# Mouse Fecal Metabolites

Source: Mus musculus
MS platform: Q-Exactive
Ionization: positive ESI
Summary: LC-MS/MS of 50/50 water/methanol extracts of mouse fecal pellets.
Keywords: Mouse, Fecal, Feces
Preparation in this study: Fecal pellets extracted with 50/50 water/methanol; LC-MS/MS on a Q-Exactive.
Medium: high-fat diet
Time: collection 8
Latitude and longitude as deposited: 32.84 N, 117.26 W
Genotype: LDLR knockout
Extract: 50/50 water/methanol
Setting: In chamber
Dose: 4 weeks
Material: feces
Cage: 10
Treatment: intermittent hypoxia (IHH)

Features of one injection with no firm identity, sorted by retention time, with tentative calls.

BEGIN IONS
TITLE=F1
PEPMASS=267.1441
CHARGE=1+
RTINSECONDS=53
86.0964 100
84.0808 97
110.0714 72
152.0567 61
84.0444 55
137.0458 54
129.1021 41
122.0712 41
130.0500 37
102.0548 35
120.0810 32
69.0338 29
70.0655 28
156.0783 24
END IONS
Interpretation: Fragments with one fitting formula: 130.0500 C5H8NO3+, 120.0810 C8H10N+, 102.0548 C4H8NO2+, 86.0964 C5H12N+, 84.0808 C5H10N+, 84.0444 C4H6NO+, 70.0655 C4H8N+. Often a marker: 120.0810 (phenylalanine immonium), 86.0964 (leucine or isoleucine immonium), 84.0808 (lysine or pipecolate immonium); isomers are possible. Formula: undetermined. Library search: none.

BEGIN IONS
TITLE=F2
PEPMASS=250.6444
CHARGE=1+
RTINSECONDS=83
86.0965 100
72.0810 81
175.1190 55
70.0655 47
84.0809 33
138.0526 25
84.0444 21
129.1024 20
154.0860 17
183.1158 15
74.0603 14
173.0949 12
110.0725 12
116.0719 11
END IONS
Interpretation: Formula: undetermined. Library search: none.

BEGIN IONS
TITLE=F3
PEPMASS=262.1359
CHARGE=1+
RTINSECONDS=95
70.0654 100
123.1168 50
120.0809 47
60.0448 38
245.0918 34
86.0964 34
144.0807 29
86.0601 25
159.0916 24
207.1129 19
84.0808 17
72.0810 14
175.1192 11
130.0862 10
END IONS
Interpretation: Fragments with one fitting formula: 159.0916 C10H11N2+, 144.0807 C10H10N+, 123.1168 C9H15+, 120.0809 C8H10N+, 84.0808 C5H10N+, 72.0810 C4H10N+, 70.0654 C4H8N+, 60.0448 C2H6NO+. Often a marker: 159.0916 (tryptophan immonium), 120.0809 (phenylalanine immonium), 84.0808 (lysine or pipecolate immonium); isomers are possible. Formula: undetermined. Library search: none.

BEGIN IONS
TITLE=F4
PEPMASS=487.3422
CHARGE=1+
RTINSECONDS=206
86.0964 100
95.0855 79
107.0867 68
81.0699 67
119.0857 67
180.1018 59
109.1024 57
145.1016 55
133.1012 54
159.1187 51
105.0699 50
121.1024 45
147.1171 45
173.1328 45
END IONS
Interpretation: Fragments with one fitting formula: 173.1328 C13H17+, 147.1171 C11H15+, 145.1016 C11H13+, 133.1012 C10H13+, 119.0857 C9H11+, 105.0699 C8H9+, 95.0855 C7H11+, 86.0964 C5H12N+, 81.0699 C6H9+. Often a marker: 86.0964 (leucine or isoleucine immonium); isomers are possible. Formula: undetermined. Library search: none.

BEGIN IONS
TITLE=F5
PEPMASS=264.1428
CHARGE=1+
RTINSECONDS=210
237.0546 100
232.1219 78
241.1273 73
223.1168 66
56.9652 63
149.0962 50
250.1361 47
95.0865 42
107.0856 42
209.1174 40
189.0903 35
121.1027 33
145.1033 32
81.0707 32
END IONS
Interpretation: Fragments with one fitting formula: 107.0856 C8H11+, 95.0865 C7H11+, 81.0707 C6H9+. Formula: undetermined. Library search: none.

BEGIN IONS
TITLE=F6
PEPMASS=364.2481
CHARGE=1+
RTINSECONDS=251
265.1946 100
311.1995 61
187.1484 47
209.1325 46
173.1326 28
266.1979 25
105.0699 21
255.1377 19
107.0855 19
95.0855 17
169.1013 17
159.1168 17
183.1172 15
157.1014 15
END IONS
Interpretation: Best ion formula, uncertain: C21H34NO4+. (p = 0.85).
Peak assignments: 95.0855 = C7H11+ | 105.0699 = C8H9+ | 107.0855 = C8H11+ | 157.1014 = C12H13+ | 159.1168 = C12H15+ | 169.1013 = C13H13+ | 173.1326 = C13H17+ | 183.1172 = C14H15+ | 187.1484 = C14H19+ | 265.1946 = C20H25+ | 311.1995 = C21H27O2+

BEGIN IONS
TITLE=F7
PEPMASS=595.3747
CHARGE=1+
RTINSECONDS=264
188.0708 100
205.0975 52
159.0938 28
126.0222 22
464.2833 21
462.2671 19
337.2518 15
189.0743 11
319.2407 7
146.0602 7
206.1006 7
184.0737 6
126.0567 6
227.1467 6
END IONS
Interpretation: [M+H]+ of C35H50N2O6; best candidate, uncertain: Trp-CA, CC(CCC(=O)NC(Cc1c[nH]c2ccccc12)C(=O)O)C1CCC2C3C(O)CC4CC(O)CCC4(C)C3CC(O)C12C. Class: Steroids and steroid derivatives. (p = 0.57).
Peak assignments: 146.0602 = C9H8NO+ | 188.0708 = C11H10NO2+ | 205.0975 = C11H13N2O2+ | 319.2407 = C24H31+ | 337.2518 = C24H33O+ | 464.2833 = C32H36N2O+•
Chance of each structure for C35H50N2O6 [M+H]+: Trp-CA, CC(CCC(=O)NC(Cc1c[nH]c2ccccc12)C(=O)O)C1CCC2C3C(O)CC4CC(O)CCC4(C)C3CC(O)C12C 0.57 | something else 0.43

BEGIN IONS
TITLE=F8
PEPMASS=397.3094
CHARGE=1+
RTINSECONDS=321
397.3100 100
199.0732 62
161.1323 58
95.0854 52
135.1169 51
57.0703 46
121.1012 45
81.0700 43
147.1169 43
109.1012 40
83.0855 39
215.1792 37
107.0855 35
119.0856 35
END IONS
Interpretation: Composition C27H41O2+; not identified further. Class: Steroids and steroid derivatives. (p = 1.00).
Peak assignments: 57.0703 = C4H9+ | 81.0700 = C6H9+ | 83.0855 = C6H11+ | 95.0854 = C7H11+ | 107.0855 = C8H11+ | 109.1012 = C8H13+ | 119.0856 = C9H11+ | 121.1012 = C9H13+ | 135.1169 = C10H15+ | 147.1169 = C11H15+ | 161.1323 = C12H17+ | 215.1792 = C16H23+ | 397.3100 = C27H41O2+ (precursor)

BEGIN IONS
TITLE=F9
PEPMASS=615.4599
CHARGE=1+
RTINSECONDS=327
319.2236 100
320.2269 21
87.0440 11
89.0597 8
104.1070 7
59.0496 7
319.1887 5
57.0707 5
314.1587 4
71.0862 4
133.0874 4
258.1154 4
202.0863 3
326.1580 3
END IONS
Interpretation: Fragments with one fitting formula: 104.1070 C5H14NO+, 89.0597 C4H9O2+, 87.0440 C4H7O2+, 59.0496 C3H7O+, 57.0707 C4H9+. Formula: undetermined. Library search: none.
